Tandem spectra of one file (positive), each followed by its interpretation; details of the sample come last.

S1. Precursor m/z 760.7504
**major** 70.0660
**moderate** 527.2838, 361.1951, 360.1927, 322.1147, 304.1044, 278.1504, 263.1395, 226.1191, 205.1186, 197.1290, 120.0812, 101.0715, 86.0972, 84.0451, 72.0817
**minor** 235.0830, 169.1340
Small ions: 120.0812 C8H10N+, 101.0715 C4H9N2O+, 86.0972 C5H12N+, 84.0451 C4H6NO+. Possible markers: 86.0972 (leucine or isoleucine immonium). It comes off at 718 s.

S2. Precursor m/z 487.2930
**major** 374.2084 [C20H28N3O4+], 273.1606 [C16H21N2O2+], 245.1651 [C15H21N2O+], 215.1396 [C10H19N2O3+], 188.1439 [C13H18N+], 70.0660 [C4H8N+]
**moderate** 487.2921 [precursor], 257.1296 [C15H17N2O2+], 229.1554 [C11H21N2O3+], 229.1343 [C14H17N2O+], 132.0812 [C9H10N+], 86.0973 [C5H12N+]
**minor** 169.1344 [C9H17N2O+], 120.0814 [C8H10N+], 116.0710 [C5H10NO2+]
Ion C26H39N4O5+, likely [M+H]+ of C26H38N4O5; structure open. Confidence 0.76. It comes off at 719 s.

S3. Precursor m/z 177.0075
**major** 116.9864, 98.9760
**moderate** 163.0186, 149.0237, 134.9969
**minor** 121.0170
Reads as calcium adduct ion (CaC4H9O5+). Confidence 0.90. It comes off at 722 s.

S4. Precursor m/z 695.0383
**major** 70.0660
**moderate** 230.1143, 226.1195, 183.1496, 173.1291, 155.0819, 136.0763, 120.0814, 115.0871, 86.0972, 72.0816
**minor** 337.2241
Small ions: 173.1291 C8H17N2O2+, 155.0819 C7H11N2O2+, 136.0763 C8H10NO+, 120.0814 C8H10N+, 115.0871 C5H11N2O+, 86.0972 C5H12N+. It comes off at 714 s.

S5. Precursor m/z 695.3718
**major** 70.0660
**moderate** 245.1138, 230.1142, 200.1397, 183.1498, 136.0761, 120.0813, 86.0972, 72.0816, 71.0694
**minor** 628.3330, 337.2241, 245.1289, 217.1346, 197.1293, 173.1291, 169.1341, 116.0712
Small ions: 136.0761 C8H10NO+, 120.0813 C8H10N+, 86.0972 C5H12N+. Possible markers: 86.0972 (leucine or isoleucine immonium). It comes off at 713 s.

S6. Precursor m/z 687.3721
**major** 70.0660 [C4H8N+]
**moderate** 417.1906 [C19H25N6O5+], 340.1620, 304.1044, 261.1604 [C15H21N2O2+], 245.1292 [C14H17N2O2+], 245.1137 [C10H17N2O5+], 230.1140 [C9H16N3O4+], 229.1551 [C11H21N2O3+], 226.1192 [C10H16N3O3+], 217.1340 [C13H17N2O+], 126.0554 [C6H8NO2+], 120.0812 [C8H10N+], 87.0560 [C3H7N2O+], 86.0971 [C5H12N+], 84.0452 [C4H6NO+], 72.0817 [C4H10N+]
**minor** 435.1968
Ion C34H51N6O9+, likely [M+H]+ of C34H50N6O9; structure open. Confidence 0.86. It comes off at 720 s.

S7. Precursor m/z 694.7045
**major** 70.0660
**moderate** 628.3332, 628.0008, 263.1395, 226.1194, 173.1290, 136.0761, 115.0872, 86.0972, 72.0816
Small ions: 173.1290 C8H17N2O2+, 136.0761 C8H10NO+, 115.0872 C5H11N2O+, 86.0972 C5H12N+. Possible markers: 86.0972 (leucine or isoleucine immonium). It comes off at 716 s.

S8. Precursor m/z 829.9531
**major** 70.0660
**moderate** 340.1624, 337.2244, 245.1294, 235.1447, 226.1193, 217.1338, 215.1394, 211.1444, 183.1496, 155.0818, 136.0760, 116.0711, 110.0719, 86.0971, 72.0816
Small ions: 155.0818 C7H11N2O2+, 136.0760 C8H10NO+, 116.0711 C5H10NO2+, 110.0719 C5H8N3+, 86.0971 C5H12N+. Possible markers: 86.0971 (leucine or isoleucine immonium). It comes off at 721 s.

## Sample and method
Sample origin: Pseudomonas frederiksbergensis
Acquired on: Q Exactive
Study design: Soil bacterial isolates from a citizen-science antibiotic discovery project were grown and extracted for LC-MS/MS. The dataset was used to mine non-ribosomal peptides by matching spectra to genomes. Runs are one per strain plus blanks or controls, with no treatment groups.
Preparation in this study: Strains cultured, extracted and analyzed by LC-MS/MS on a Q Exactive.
Strain: OS210
Dataset: Tiny Earth JGI strains Batch 1
MassIVE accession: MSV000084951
